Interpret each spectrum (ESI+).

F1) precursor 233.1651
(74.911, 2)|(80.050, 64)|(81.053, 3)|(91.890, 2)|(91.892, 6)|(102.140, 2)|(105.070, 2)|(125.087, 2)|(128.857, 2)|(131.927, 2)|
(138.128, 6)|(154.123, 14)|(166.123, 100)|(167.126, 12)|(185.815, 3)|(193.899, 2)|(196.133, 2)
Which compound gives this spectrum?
Ion C14H21N2O+, likely [M+H]+ of C14H20N2O; structure open. (p = 0.87). RT = 4.3 min.
Peak formulas, by exact mass: m/z 80.050 C5H6N+; m/z 138.128 C9H16N+ loss of C5H5NO; m/z 154.123 C9H16NO+ loss of C5H5N; m/z 166.123 C10H16NO+ loss of C4H5N

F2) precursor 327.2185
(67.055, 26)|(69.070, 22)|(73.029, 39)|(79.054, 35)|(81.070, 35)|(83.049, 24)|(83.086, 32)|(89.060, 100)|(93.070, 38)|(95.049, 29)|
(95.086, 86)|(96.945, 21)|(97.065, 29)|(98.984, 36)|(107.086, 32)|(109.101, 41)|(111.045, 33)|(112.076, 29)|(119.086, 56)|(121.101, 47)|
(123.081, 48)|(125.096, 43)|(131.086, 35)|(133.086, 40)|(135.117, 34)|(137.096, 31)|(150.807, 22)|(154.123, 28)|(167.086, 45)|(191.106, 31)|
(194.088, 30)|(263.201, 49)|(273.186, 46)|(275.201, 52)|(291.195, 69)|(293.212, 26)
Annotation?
Low-mass fragments fit 154.123 C9H16NO+, 137.096 C9H13O+, 135.117 C10H15+, 133.086 C6H13O3+, 125.096 C8H13O+, 123.081 C8H11O+, 121.101 C9H13+, 119.086 C9H11+, 112.076 C6H10NO+, 111.045 C6H7O2+, 109.101 C8H13+, 107.086 C8H11+, 97.065 C6H9O+, 95.086 C7H11+, 95.049 C6H7O+, 93.070 C7H9+, 89.060 C4H9O2+, 83.086 C6H11+, 83.049 C5H7O+, 81.070 C6H9+, 79.054 C6H7+, 73.029 C3H5O2+, 69.070 C5H9+, 67.055 C5H7+. Often a marker: 133.086 (polyethylene glycol unit), 89.060 (polyethylene glycol unit); isomers are possible. No formula scored well. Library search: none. RT = 4.5 min

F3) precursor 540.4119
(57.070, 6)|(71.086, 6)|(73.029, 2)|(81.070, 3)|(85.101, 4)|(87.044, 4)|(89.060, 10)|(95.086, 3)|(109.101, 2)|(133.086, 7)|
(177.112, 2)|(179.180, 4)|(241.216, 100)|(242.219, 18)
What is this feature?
Low-mass fragments fit 133.086 C6H13O3+, 89.060 C4H9O2+, 71.086 C5H11+, 57.070 C4H9+. Candidate ion formulas, none certain: C27H58NO9+ (80% of fragment height). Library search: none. RT = 5.8 min

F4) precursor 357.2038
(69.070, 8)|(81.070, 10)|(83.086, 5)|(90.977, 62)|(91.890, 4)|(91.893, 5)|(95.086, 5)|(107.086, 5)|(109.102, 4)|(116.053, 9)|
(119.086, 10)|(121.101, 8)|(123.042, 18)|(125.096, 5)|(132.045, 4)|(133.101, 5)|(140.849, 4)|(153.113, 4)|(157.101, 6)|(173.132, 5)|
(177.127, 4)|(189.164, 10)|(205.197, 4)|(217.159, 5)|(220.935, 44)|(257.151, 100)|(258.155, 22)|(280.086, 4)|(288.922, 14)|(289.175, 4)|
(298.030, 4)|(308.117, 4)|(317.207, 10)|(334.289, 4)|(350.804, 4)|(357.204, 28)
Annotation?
Ion C20H30NaO4+, likely [M+Na]+ of C20H30O4; structure open. RT = 5.5 min

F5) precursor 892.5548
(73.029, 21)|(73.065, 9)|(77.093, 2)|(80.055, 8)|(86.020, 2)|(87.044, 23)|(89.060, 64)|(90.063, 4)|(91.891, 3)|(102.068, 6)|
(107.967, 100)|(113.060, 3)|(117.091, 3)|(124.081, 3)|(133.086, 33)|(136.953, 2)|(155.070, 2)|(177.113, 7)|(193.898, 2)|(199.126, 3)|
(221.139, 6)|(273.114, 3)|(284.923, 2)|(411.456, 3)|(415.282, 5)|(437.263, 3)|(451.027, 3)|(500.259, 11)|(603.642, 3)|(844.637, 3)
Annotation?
Low-mass fragments fit 133.086 C6H13O3+, 89.060 C4H9O2+, 87.044 C4H7O2+, 73.065 C4H9O+, 73.029 C3H5O2+. Often a marker: 133.086 (polyethylene glycol unit), 89.060 (polyethylene glycol unit); isomers are possible. No formula scored well. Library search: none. RT = 5.0 min

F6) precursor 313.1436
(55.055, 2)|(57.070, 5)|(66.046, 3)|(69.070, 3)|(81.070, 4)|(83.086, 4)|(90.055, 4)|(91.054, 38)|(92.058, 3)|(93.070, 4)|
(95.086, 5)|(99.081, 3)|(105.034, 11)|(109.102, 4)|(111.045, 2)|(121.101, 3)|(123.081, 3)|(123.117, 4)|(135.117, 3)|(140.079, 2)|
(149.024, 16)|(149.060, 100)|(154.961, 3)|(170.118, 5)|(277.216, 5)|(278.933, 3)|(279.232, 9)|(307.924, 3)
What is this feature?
Ion C19H21O4+, likely [M+H]+ of C19H20O4; structure open. (p = 0.78). RT = 5.8 min.
Peak formulas, by exact mass: m/z 57.070 C4H9+; m/z 83.086 C6H11+; m/z 91.054 C7H7+; m/z 93.070 C7H9+; m/z 95.086 C7H11+; m/z 105.034 C7H5O+; m/z 109.102 C8H13+; m/z 149.024 C8H5O3+; m/z 149.060 C9H9O2+

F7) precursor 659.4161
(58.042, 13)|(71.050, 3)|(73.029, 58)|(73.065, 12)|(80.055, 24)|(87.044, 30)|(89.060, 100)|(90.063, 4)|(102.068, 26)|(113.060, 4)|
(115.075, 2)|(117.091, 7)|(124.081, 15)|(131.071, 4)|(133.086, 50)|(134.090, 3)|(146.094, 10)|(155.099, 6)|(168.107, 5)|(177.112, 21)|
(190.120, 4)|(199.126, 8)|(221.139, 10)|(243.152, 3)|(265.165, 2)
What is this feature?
Candidate ion formulas, none certain: C38H59O9+ (77% of fragment height). Top candidate: [M+H]+ of C38H58O9. Assuming C38H59O9+: fragment formulas: 131.071 C6H11O3+, 117.091 C6H13O2+, 87.044 C4H7O2+, 73.065 C4H9O+, 73.029 C3H5O2+. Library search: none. RT = 4.2 min

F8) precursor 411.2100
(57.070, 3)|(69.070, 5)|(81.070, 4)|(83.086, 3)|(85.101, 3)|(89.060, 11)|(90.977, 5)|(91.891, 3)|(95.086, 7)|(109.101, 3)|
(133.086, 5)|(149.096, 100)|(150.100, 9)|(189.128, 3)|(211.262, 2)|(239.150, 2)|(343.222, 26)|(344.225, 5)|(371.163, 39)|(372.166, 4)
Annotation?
Low-mass fragments fit 149.096 C10H13O+, 95.086 C7H11+, 89.060 C4H9O2+. No formula scored well. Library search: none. RT = 5.7 min

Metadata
Organism or sample type: Homo sapiens
Acquired on: Q Exactive
Study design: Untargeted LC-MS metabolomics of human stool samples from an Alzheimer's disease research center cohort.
Run details: material: stool
Data set: U19 Stanford ADRC Samples
